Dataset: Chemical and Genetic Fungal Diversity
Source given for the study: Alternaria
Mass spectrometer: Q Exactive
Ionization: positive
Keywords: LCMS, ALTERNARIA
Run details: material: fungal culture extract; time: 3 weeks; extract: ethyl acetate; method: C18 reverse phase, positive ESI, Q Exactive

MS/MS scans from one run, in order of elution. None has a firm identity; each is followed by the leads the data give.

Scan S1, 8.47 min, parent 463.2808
131.047 [10] <C7H8NaO+>; 355.223 [183] <C21H32NaO3+>; 356.227 [22]; 396.250 [8]; 463.281 [999] <C28H40NaO4+ (precursor)>
Ion C28H40NaO4+, likely [M+Na]+ of C28H40O4; structure open.
Ranked candidates for C28H40O4 [M+Na]+: Jiangxienone, CC(C)C(C)C=CC(C)C1CCC2C(=CC(=O)OC3(C)CCC=CC3=O)C(=O)CCC21C, p=0.48 | none of these, p=0.52

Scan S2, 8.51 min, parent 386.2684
81.070 [48] <C6H9+>; 93.070 [33]; 95.085 [98] <C7H11+>; 107.085 [44] <C8H11+>; 109.101 [41] <C8H13+>; 119.085 [65] <C9H11+>; 121.101 [56] <C9H13+>; 133.101 [33]; 135.117 [55] <C10H15+>; 145.101 [38]; 147.117 [62] <C11H15+>; 170.117 [498] <C9H16NO2+>; 173.132 [317] <C13H17+>; 175.148 [120] <C13H19+>; 182.117 [78] <C10H16NO2+>; 189.164 [79] <C14H21+>; 191.179 [187] <C14H23+>; 196.096 [95] <C10H14NO3+>; 196.133 [282] <C11H18NO2+>; 199.148 [89] <C15H19+>; 214.107 [999]; 215.111 [57]; 217.158 [44] <C15H21O+>; 311.187 [52]; 358.273 [46] <C23H36NO2+ (CO lost)>; 368.258 [592] <C24H34NO2+ (H2O lost)>; 369.261 [92]; 386.268 [927] <C24H36NO3+ (precursor)>
Ion C24H36NO3+, likely [M+H]+ of C24H35NO3; structure open.

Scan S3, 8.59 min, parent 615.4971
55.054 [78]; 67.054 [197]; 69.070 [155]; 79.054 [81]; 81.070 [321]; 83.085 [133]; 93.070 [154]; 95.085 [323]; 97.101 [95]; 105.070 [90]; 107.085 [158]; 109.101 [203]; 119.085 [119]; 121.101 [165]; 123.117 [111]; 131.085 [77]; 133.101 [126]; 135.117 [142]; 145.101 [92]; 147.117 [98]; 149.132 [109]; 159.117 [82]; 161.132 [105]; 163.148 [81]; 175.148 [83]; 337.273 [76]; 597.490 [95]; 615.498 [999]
Small ions: 163.148 C12H19+, 161.132 C12H17+, 159.117 C12H15+, 149.132 C11H17+, 147.117 C11H15+, 145.101 C11H13+, 135.117 C10H15+, 133.101 C10H13+, 131.085 C10H11+, 123.117 C9H15+, 121.101 C9H13+, 119.085 C9H11+, 109.101 C8H13+, 107.085 C8H11+, 105.070 C8H9+, 97.101 C7H13+, 95.085 C7H11+, 93.070 C7H9+, 83.085 C6H11+, 81.070 C6H9+, 79.054 C6H7+, 69.070 C5H9+, 67.054 C5H7+, 55.054 C4H7+.

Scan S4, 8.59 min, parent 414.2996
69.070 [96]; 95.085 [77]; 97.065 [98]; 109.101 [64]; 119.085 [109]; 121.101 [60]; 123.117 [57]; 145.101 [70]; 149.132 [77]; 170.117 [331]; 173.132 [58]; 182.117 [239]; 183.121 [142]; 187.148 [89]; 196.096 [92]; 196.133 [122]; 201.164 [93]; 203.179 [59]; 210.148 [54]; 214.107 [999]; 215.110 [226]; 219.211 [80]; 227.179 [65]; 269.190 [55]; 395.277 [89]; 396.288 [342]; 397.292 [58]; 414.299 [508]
Ion C26H40NO3+, likely [M+H]+ of C26H39NO3; structure open.

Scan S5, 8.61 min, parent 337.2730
55.055 [130] <C4H7+>; 57.034 [127] <C3H5O+>; 57.070 [53] <C4H9+>; 67.054 [304] <C5H7+>; 69.070 [260] <C5H9+>; 79.054 [65] <C6H7+>; 81.070 [392] <C6H9+>; 83.085 [182] <C6H11+>; 91.054 [48] <C7H7+>; 93.070 [99] <C7H9+>; 95.085 [361] <C7H11+>; 97.101 [111] <C7H13+>; 98.060 [64]; 105.070 [43] <C8H9+>; 107.085 [78] <C8H11+>; 109.101 [177] <C8H13+>; 119.085 [53] <C9H11+>; 121.101 [76] <C9H13+>; 123.117 [91] <C9H15+>; 133.101 [61] <C10H13+>; 135.117 [54] <C10H15+>; 140.070 [47]; 147.117 [48] <C11H15+>; 182.081 [823]; 183.085 [52]; 196.112 [999]; 197.115 [109]; 337.273 [727] <C21H37O3+ (precursor)>
The ion is C21H37O3+.

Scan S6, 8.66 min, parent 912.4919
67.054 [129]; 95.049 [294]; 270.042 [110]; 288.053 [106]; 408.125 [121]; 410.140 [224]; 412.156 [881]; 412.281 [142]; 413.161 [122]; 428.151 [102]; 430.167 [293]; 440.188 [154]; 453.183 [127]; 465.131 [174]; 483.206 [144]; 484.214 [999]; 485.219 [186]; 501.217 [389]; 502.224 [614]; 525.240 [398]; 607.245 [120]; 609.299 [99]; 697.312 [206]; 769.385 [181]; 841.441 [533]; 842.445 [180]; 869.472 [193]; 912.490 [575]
Small ions: 95.049 C6H7O+, 67.054 C5H7+.

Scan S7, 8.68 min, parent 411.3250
57.070 [102] <C4H9+>; 69.070 [569] <C5H9+>; 81.070 [50] <C6H9+>; 83.085 [167] <C6H11+>; 95.085 [54] <C7H11+>; 109.101 [118] <C8H13+>; 123.117 [50] <C9H15+>; 125.132 [63] <C9H17+>; 170.117 [40]; 173.096 [84] <C12H13O+>; 175.112 [50] <C12H15O+>; 182.117 [166]; 191.106 [124] <C12H15O2+>; 201.127 [33] <C14H17O+>; 213.163 [43] <C16H21+>; 214.107 [233]; 225.163 [33] <C17H21+>; 245.153 [42] <C16H21O2+>; 267.174 [42] <C19H23O+>; 269.189 [41] <C19H25O+>; 285.184 [54] <C19H25O2+>; 286.191 [33]; 287.200 [71] <C19H27O2+>; 315.231 [52] <C21H31O2+ (C7H12 lost)>; 341.247 [49] <C23H33O2+ (C5H10 lost)>; 393.314 [62] <C28H41O+ (H2O lost)>; 394.273 [65]; 411.325 [999] <C28H43O2+ (precursor)>
Ion C28H43O2+, likely [M+H]+ of C28H42O2; structure open. This scan alone may not settle the call.
Ranked candidates: CC(C)C(C)C=CC(C)C1CCC2C3=C(CCC21C)C1(C)CCC(O)CC1=CC3=O as [M+H]+, p=0.32 | Ergosterol peroxide, CC(C)C(C)C=CC(C)C1CCC2C1(C)CCC1C23C=CC2(CC(O)CCC12C)OO3 as [M+H-H2O]+, p=0.04 | none of these, p=0.64

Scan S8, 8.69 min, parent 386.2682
81.070 [72] <C6H9+>; 93.070 [42] <C7H9+>; 95.085 [126] <C7H11+>; 107.085 [53] <C8H11+>; 109.101 [49] <C8H13+>; 119.085 [72] <C9H11+>; 121.101 [82] <C9H13+>; 135.117 [81] <C10H15+>; 145.101 [41] <C11H13+>; 147.116 [58] <C11H15+>; 149.132 [44] <C11H17+>; 170.117 [456] <C9H16NO2+>; 173.132 [308] <C13H17+>; 175.148 [110] <C13H19+>; 182.117 [80] <C10H16NO2+>; 189.163 [64] <C14H21+>; 191.179 [157] <C14H23+>; 196.097 [91] <C10H14NO3+>; 196.133 [266] <C11H18NO2+>; 199.148 [93] <C15H19+>; 214.107 [999]; 215.111 [57]; 217.158 [42] <C15H21O+>; 311.187 [44]; 358.272 [44] <C23H36NO2+ (CO lost)>; 368.258 [534] <C24H34NO2+ (H2O lost)>; 369.262 [86]; 386.268 [826] <C24H36NO3+ (precursor)>
Ion C24H36NO3+, likely [M+H]+ of C24H35NO3; structure open.

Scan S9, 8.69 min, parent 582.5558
102.091 [34]; 123.117 [42] <C9H15+>; 127.112 [47] <C8H15O+>; 184.169 [999] <C11H22NO+>; 185.173 [56]; 311.294 [53] <C20H39O2+>; 368.351 [114] <C23H46NO2+>; 382.367 [52] <C24H48NO2+>; 582.555 [778] <C35H72N3O3+ (precursor)>
Tentative composition C35H72N3O3+. This scan alone may not settle the call.

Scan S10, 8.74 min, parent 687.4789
57.070 [13] <C4H9+>; 67.054 [32] <C5H7+>; 69.070 [19] <C5H9+>; 71.085 [14] <C5H11+>; 81.070 [33] <C6H9+>; 83.085 [19] <C6H11+>; 93.070 [17] <C7H9+>; 95.049 [34] <C6H7O+>; 95.085 [34] <C7H11+>; 97.101 [12] <C7H13+>; 109.101 [24] <C8H13+>; 121.101 [12] <C9H13+>; 135.117 [12] <C10H15+>; 319.224 [77] <C18H32NaO3+>; 333.203 [77] <C18H30NaO4+>; 334.206 [18]; 335.218 [128] <C18H32NaO4+>; 336.222 [14]; 337.273 [13] <C21H37O3+>; 349.197 [19] <C18H30NaO5+>; 351.213 [60] <C18H32NaO5+>; 375.250 [55] <C21H36NaO4+>; 389.229 [30] <C21H34NaO5+>; 391.245 [73] <C21H36NaO5+>; 407.240 [25] <C21H36NaO6+>; 547.361 [12]; 559.359 [24] <C31H52NaO7+>; 687.478 [999] <C39H68NaO8+ (precursor)>
Tentative composition C39H68NaO8+.

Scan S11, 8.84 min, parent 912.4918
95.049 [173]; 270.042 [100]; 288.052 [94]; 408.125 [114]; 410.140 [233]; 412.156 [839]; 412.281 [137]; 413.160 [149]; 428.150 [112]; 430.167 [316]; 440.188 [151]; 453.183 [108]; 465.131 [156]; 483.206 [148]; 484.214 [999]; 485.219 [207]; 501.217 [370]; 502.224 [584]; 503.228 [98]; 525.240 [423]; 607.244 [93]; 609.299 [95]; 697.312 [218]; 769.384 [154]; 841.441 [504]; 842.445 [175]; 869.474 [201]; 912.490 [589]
Small ions: 95.049 C6H7O+.

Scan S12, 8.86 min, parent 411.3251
57.070 [195] <C4H9+>; 69.070 [999] <C5H9+>; 81.070 [171] <C6H9+>; 83.085 [314] <C6H11+>; 93.070 [85] <C7H9+>; 95.085 [152] <C7H11+>; 107.085 [113] <C8H11+>; 109.101 [113] <C8H13+>; 115.075 [100] <C6H11O2+>; 119.085 [75] <C9H11+>; 121.101 [80] <C9H13+>; 125.132 [127] <C9H17+>; 133.101 [79] <C10H13+>; 143.085 [80] <C11H11+>; 145.101 [95] <C11H13+>; 147.117 [100] <C11H15+>; 170.117 [81]; 182.117 [347]; 191.106 [90] <C12H15O2+>; 199.148 [81] <C15H19+>; 213.163 [117] <C16H21+>; 214.107 [498]; 225.163 [80] <C17H21+>; 251.179 [78] <C19H23+>; 269.190 [110] <C19H25O+>; 393.314 [207] <C28H41O+ (H2O lost)>; 394.273 [135]; 411.325 [929] <C28H43O2+ (precursor)>
The ion is C28H43O2+. This scan alone may not settle the call.

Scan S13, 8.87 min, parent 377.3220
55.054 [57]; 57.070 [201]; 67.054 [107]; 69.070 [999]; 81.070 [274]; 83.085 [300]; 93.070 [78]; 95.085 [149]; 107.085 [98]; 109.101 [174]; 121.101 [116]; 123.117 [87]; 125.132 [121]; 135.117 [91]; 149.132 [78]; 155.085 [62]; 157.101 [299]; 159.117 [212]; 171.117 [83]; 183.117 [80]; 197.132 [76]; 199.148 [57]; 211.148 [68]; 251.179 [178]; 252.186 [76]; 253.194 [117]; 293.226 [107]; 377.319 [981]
Small ions: 171.117 C13H15+, 159.117 C12H15+, 157.101 C12H13+, 155.085 C12H11+, 149.132 C11H17+, 135.117 C10H15+, 125.132 C9H17+, 123.117 C9H15+, 121.101 C9H13+, 109.101 C8H13+, 107.085 C8H11+, 95.085 C7H11+, 93.070 C7H9+, 83.085 C6H11+, 81.070 C6H9+, 69.070 C5H9+, 67.054 C5H7+, 57.070 C4H9+, 55.054 C4H7+.

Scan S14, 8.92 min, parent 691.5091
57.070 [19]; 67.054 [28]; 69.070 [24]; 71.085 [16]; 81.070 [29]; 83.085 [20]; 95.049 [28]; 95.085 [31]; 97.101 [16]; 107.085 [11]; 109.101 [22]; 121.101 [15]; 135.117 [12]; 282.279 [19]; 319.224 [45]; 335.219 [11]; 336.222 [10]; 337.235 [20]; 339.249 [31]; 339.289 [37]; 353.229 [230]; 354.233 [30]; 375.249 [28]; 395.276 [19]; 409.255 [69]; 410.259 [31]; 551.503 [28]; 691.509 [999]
Tentative composition C36H71N2O10+. Another ion of the same compound would help confirm this.

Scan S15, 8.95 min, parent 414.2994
58.065 [75] <C3H8N+>; 69.070 [117] <C5H9+>; 81.070 [50] <C6H9+>; 95.085 [75] <C7H11+>; 107.085 [51] <C8H11+>; 109.101 [59] <C8H13+>; 119.085 [151] <C9H11+>; 123.117 [58] <C9H15+>; 145.101 [61] <C11H13+>; 147.117 [51] <C11H15+>; 149.132 [71] <C11H17+>; 170.117 [342] <C9H16NO2+>; 182.117 [193] <C10H16NO2+>; 183.121 [102]; 187.148 [92] <C14H19+>; 196.096 [92] <C10H14NO3+>; 196.133 [132] <C11H18NO2+>; 201.163 [82] <C15H21+>; 203.179 [67] <C15H23+>; 210.148 [68] <C12H20NO2+>; 214.107 [999]; 215.110 [180]; 219.210 [87] <C16H27+>; 227.179 [73] <C17H23+>; 395.277 [75]; 396.288 [383] <C26H38NO2+ (H2O lost)>; 397.292 [65]; 414.298 [501] <C26H40NO3+ (precursor)>
Ion C26H40NO3+, likely [M+H]+ of C26H39NO3; structure open.
Ranked candidates for C26H39NO3 [M+H]+: CC=C(C)C1C=CC2CC(C)CC(C)C2C1C(O)=C1C(=O)C(C(C)CC)N(C)C1=O, p=0.28 | Trichobotrysin E, CC=C(C)C1C(C)=CC2CCCC(C)C2C1C(O)=C1C(=O)C(C(C)CC)N(C)C1=O, p=0.17 | none of these, p=0.55
